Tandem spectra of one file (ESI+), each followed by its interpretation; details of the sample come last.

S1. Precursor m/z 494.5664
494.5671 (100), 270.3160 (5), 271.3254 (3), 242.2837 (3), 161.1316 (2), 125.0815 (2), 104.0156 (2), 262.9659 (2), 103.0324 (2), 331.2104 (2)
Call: Tentative composition C34H72N+. RT = 601 s

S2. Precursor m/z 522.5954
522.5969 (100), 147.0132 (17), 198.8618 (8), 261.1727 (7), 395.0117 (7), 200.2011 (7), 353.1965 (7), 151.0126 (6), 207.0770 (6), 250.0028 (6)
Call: Tentative composition C36H76N+. RT = 657 s

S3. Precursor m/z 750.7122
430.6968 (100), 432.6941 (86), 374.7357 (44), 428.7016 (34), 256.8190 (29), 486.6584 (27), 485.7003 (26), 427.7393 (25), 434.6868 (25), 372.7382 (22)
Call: Tentative composition C51H92NO2+. Much of the strong signal is not assigned to this ion. RT = 725 s

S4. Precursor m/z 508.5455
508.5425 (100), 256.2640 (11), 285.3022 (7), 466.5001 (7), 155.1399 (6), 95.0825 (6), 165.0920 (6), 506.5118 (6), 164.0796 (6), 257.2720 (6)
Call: Tentative composition C34H70NO+. RT = 756 s

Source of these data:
Species named by the depositors: Porites
Mass spectrometer: maXis
Method: maXis QTOF
Study: Coral Interface Metabolomics
